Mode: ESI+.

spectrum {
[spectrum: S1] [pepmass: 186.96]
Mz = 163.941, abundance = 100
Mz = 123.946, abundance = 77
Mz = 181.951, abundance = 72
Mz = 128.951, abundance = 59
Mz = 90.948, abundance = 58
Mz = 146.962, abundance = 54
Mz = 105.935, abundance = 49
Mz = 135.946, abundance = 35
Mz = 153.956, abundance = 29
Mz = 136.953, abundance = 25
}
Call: Reads as inorganic or metal-containing ion. Retention 173 s.

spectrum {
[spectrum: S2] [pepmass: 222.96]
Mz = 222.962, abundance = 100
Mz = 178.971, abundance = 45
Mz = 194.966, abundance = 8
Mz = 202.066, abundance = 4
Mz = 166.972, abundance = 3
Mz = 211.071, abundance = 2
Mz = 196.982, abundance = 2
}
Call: Reads as inorganic or metal-containing ion. Retention 174 s.

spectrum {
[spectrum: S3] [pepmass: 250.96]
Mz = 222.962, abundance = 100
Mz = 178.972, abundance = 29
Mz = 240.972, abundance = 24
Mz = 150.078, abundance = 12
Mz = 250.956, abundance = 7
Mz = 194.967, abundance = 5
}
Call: Reads as inorganic or metal-containing ion. Retention 176 s.

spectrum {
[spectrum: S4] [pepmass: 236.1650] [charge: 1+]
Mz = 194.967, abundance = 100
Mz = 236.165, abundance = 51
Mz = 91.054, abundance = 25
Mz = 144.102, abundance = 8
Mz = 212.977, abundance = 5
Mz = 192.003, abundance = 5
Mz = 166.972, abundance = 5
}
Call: Small ions: 144.102 C7H14NO2+, 91.054 C7H7+. Retention 177 s.

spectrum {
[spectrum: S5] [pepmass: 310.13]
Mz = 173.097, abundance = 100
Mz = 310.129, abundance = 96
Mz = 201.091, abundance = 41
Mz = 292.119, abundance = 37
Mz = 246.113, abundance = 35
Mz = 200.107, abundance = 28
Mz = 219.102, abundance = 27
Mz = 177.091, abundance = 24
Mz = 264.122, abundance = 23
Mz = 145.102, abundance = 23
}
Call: Small ions: 145.102 C11H13+. Retention 179 s.

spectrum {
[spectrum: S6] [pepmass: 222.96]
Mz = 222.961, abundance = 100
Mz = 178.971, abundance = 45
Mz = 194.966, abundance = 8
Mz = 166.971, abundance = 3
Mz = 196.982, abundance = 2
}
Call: Reads as inorganic or metal-containing ion. Retention 180 s.

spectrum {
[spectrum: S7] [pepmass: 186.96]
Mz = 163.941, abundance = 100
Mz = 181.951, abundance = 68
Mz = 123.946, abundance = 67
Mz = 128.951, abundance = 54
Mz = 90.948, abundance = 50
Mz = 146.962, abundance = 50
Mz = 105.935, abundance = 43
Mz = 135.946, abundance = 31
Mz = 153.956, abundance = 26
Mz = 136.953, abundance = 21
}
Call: Reads as inorganic or metal-containing ion. Retention 180 s.

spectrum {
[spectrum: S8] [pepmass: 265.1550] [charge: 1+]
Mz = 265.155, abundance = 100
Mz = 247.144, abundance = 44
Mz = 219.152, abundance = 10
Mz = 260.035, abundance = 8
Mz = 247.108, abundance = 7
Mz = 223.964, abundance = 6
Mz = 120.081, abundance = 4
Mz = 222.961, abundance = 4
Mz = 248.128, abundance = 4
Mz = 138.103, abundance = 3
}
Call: Small ions: 120.081 C8H10N+. Retention 181 s.

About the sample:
Study organism: Pseudonitzschia
MS platform: Q-Exactive
Study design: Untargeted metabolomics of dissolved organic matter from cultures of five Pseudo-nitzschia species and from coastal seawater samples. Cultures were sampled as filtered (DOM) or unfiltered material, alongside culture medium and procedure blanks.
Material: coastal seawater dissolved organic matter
Setting: coastal seawater site
Extract: unfiltered
Study: Pseudonitzschia Metabolomes
Repository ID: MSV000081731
